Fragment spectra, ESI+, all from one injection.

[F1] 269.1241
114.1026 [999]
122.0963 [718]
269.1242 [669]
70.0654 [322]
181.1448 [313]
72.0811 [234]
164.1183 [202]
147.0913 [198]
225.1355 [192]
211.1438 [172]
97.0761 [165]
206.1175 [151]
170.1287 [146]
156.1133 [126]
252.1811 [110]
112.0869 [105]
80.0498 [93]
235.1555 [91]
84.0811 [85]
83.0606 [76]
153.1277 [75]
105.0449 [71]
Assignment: Precursor loses CO2 to 225.1355. Low-mass fragments fit 147.0913 C9H11N2+, 122.0963 C8H12N+, 105.0449 C6H5N2+, 97.0761 C5H9N2+, 84.0811 C5H10N+, 83.0606 C4H7N2+, 80.0498 C5H6N+, 72.0811 C4H10N+, 70.0654 C4H8N+. Often a marker: 70.0654 (proline immonium); isomers are possible. Formula candidates: C11H17N4O4+ (84% of fragment height). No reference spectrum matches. Retention time: 0.8 min.

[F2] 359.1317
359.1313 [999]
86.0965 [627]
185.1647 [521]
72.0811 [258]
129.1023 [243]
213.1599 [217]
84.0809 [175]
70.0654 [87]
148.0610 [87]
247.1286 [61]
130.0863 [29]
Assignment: Low-mass fragments fit 86.0965 C5H12N+, 84.0809 C5H10N+, 72.0811 C4H10N+, 70.0654 C4H8N+. Often a marker: 86.0965 (leucine or isoleucine immonium), 84.0809 (lysine or pipecolate immonium); isomers are possible. Formula: undetermined. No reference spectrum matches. Retention time: 0.8 min.

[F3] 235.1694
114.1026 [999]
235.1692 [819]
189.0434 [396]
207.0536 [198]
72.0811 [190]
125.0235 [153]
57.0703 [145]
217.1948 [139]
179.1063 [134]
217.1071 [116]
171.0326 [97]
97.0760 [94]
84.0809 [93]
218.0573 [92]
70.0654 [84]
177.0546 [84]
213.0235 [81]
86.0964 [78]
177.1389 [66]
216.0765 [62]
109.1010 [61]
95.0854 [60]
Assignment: Tentative composition C15H23O2+. Retention time: 0.8 min.

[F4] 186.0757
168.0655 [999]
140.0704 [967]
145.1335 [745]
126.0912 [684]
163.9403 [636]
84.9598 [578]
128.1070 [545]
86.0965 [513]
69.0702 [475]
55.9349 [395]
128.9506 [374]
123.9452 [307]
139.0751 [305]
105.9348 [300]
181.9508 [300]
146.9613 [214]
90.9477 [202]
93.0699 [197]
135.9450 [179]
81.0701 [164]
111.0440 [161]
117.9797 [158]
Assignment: Ion C8H12NO4+, likely [M+H]+ of C8H11NO4; structure open. Retention time: 0.8 min.

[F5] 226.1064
226.1070 [999] "C11H16NO4+ (precursor)"
126.0551 [522] "C6H8NO2+"
101.0598 [345] "C5H9O2+"
138.0551 [311] "C7H8NO2+ (loss of C4H8O2)"
208.1095 [257]
180.0654 [214] "C9H10NO3+ (loss of C2H6O)"
55.0548 [201] "C4H7+"
122.0964 [200] "C8H12N+"
152.0706 [197] "C8H10NO2+ (loss of C3H6O2)"
84.0811 [190] "C5H10N+"
184.9696 [181]
70.0655 [171] "C4H8N+"
113.9634 [157]
83.0493 [140] "C5H7O+"
203.0224 [136]
69.0702 [134] "C5H9+"
179.1183 [125]
147.0916 [122]
167.0693 [108] "C9H11O3+ (loss of C2H5NO)"
190.0978 [102]
181.1451 [101]
207.1131 [91]
Assignment: Ion C11H16NO4+, likely [M+H]+ of C11H15NO4; structure open. This scan alone may not settle the call. Retention time: 0.8 min.

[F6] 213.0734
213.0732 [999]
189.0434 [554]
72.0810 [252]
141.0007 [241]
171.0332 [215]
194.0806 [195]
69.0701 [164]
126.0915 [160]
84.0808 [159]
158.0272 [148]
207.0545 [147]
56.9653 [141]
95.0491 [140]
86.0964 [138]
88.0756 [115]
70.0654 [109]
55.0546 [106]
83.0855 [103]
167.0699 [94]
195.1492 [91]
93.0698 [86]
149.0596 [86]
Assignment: Low-mass fragments fit 83.0855 C6H11+, 70.0654 C4H8N+, 69.0701 C5H9+, 55.0546 C4H7+. Often a marker: 70.0654 (proline immonium); isomers are possible. Formula: undetermined. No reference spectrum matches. Retention time: 0.8 min.

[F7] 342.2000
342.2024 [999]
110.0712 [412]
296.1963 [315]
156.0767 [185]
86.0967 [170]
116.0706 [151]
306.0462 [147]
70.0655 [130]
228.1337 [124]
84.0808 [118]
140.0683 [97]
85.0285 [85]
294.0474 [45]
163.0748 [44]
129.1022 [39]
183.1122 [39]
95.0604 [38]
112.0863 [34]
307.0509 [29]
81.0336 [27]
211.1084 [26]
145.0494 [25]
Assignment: Low-mass fragments fit 116.0706 C5H10NO2+, 112.0863 C5H10N3+, 95.0604 C5H7N2+, 86.0967 C5H12N+, 85.0285 C4H5O2+, 84.0808 C5H10N+, 70.0655 C4H8N+. Often a marker: 86.0967 (leucine or isoleucine immonium), 84.0808 (lysine or pipecolate immonium), 70.0655 (proline immonium); isomers are possible. Formula: undetermined. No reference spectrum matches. Retention time: 0.8 min.

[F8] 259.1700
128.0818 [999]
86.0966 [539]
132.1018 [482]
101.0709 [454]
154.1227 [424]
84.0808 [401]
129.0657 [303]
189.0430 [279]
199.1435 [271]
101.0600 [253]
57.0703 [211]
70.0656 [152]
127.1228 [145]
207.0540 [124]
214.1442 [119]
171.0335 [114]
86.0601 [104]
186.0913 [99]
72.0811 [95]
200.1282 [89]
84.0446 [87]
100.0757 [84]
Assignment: Low-mass fragments fit 127.1228 C7H15N2+, 101.0600 C5H9O2+, 86.0966 C5H12N+, 84.0808 C5H10N+, 72.0811 C4H10N+, 70.0656 C4H8N+, 57.0703 C4H9+. Often a marker: 86.0966 (leucine or isoleucine immonium), 84.0808 (lysine or pipecolate immonium), 70.0656 (proline immonium); isomers are possible. Formula: undetermined. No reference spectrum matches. Retention time: 0.8 min.

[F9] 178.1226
178.1226 [999] "C11H16NO+ (precursor)"
119.0491 [433] "C8H7O+ (loss of C3H9N)"
58.0656 [185] "C3H8N+"
128.9507 [141]
91.0542 [116] "C7H7+ (loss of C4H9NO)"
146.9612 [88]
135.9453 [74]
149.0235 [64]
153.9557 [47]
55.9349 [43]
120.0524 [41]
128.0706 [33]
70.0654 [31] "C4H8N+"
88.9685 [31]
59.0496 [30] "C3H7O+"
125.9607 [29]
84.0809 [29] "C5H10N+ (loss of C6H6O)"
95.0856 [29] "C7H11+ (loss of C4H5NO)"
158.9615 [27]
73.0286 [27]
113.9635 [25]
62.9822 [22]
Assignment: [M]+ of C11H16NO; a weak lead is trimethyl(phenacyl)azanium, C[N+](C)(C)CC(=O)c1ccccc1 or something close to it. Retention time: 0.8 min.
Candidates for C11H16NO [M]+, with the chance of each: 36% trimethyl(phenacyl)azanium, C[N+](C)(C)CC(=O)c1ccccc1; 64% other

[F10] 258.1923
128.0818 [999] "C5H10N3O+"
258.1923 [607] "C11H24N5O2+ (precursor)"
154.1227 [424] "C9H16NO+"
199.1440 [280] "C10H19N2O2+ (loss of CH5N3)"
189.0433 [219]
86.0965 [129] "C5H12N+"
207.0538 [120]
86.0603 [99] "C4H8NO+"
70.0656 [94] "C4H8N+"
224.1398 [91]
72.0811 [81] "C4H10N+"
171.0335 [75]
175.0720 [75]
84.0809 [74] "C5H10N+"
196.1446 [62] "C10H18N3O+ (loss of CH6N2O)"
200.1473 [56]
101.0597 [56] "C5H9O2+"
100.0756 [56] "C5H10NO+"
57.0703 [55] "C4H9+"
155.1257 [50]
129.0852 [50]
158.0922 [44] "C6H12N3O2+"
Assignment: Ion C11H24N5O2+, likely [M+H]+ of C11H23N5O2; structure open. Retention time: 0.8 min.
Candidates for C11H23N5O2 [M+H]+, with the chance of each: 12% CC(C)CC(NC(=O)CCCN=C(N)N)C(N)=O (in silico); 5% CCC(C)C(NC(=O)CCCN=C(N)N)C(N)=O (in silico); 83% other

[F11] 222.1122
222.1112 [999] "C12H16NO3+ (precursor)"
123.0915 [626]
149.0231 [462] "C8H5O3+ (loss of C4H11N)"
178.1228 [410] "C11H16NO+ (loss of CO2)"
58.0656 [383] "C3H8N+"
119.0492 [361] "C8H7O+"
179.1542 [302]
101.0598 [301] "C5H9O2+"
69.0702 [271] "C5H9+"
146.0635 [263]
163.0392 [221] "C9H7O3+ (loss of C3H9N)"
55.0548 [196] "C4H7+"
114.1028 [181]
177.0540 [170] "C10H9O3+ (loss of C2H7N)"
205.0982 [159]
91.0540 [148] "C7H7+"
70.0654 [126] "C4H8N+"
90.9765 [124]
177.1027 [120]
83.0492 [117] "C5H7O+"
84.0809 [111] "C5H10N+"
163.1233 [106]
Assignment: Ion C12H16NO3+, likely [M+H]+ of C12H15NO3; structure open. Retention time: 0.8 min.

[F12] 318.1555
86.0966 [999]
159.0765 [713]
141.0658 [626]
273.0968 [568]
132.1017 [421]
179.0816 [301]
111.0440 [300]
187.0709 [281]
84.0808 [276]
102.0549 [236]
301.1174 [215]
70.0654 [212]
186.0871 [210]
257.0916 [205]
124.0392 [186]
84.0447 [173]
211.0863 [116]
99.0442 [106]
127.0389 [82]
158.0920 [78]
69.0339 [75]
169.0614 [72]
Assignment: Precursor loses C2H7N to 273.0968. Low-mass fragments fit 159.0765 C6H11N2O3+, 158.0920 C6H12N3O2+, 141.0658 C6H9N2O2+, 102.0549 C4H8NO2+, 86.0966 C5H12N+, 84.0808 C5H10N+, 84.0447 C4H6NO+, 70.0654 C4H8N+, 69.0339 C4H5O+. Often a marker: 86.0966 (leucine or isoleucine immonium), 84.0808 (lysine or pipecolate immonium), 84.0447 (glutamate or glutamine fragment); isomers are possible. Formula candidates: C15H20N5O3+ (100% of fragment height). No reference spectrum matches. Retention time: 0.8 min.

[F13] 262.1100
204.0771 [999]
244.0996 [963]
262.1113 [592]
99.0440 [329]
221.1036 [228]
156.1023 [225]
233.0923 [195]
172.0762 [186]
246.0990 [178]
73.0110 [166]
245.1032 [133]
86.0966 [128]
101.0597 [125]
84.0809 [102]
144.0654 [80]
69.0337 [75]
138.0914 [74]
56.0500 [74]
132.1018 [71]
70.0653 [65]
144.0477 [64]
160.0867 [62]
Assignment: Precursor loses H2O to 244.0996. Low-mass fragments fit 160.0867 C9H10N3+, 156.1023 C8H14NO2+, 144.0654 C6H10NO3+, 86.0966 C5H12N+, 84.0809 C5H10N+, 70.0653 C4H8N+, 69.0337 C4H5O+, 56.0500 C3H6N+. Formula: undetermined. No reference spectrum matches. Retention time: 0.8 min.

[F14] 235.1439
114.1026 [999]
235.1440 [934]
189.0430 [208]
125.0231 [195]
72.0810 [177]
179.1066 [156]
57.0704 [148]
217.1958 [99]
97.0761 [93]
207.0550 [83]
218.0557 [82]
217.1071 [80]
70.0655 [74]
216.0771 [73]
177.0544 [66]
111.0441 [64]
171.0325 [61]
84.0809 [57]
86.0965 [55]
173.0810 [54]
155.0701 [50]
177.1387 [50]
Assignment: Tentative composition C13H19N2O2+. Another ion of the same compound would help confirm this. Retention time: 0.8 min.

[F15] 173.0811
99.0441 [999] "C5H7O2+ (loss of C3H6O2)"
148.9770 [233]
150.0142 [220]
173.0806 [190] "C8H13O4+ (precursor)"
71.0494 [167] "C4H7O+"
122.0192 [123]
137.0596 [122] "C8H9O2+ (loss of 2 H2O)"
130.9663 [108]
126.0913 [95]
57.0340 [80] "C3H5O+"
109.0648 [75] "C7H9O+ (loss of CH2O2 + H2O)"
109.9586 [71]
130.0499 [69]
154.0860 [59]
98.0964 [58]
100.0473 [55]
81.0700 [50] "C6H9+ (loss of C2H4O4)"
55.0183 [48] "C3H3O+"
132.0033 [47]
125.9611 [44]
149.9611 [43]
89.9399 [42]
Assignment: Ion C8H13O4+, likely [M+H]+ of C8H12O4; structure open. Retention time: 0.8 min.

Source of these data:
Organism: Rattus norvegicus
MS platform: Q Exactive
Study design: Fecal metabolomics of male Sprague Dawley rats fed a control diet or a prebiotic diet (galactooligosaccharides and polydextrose) over several weeks. Samples were collected at two research sites, alongside environmental and blank controls.
Material: feces
Study: ONR RatStudy
Keywords: Sleep Deprivation
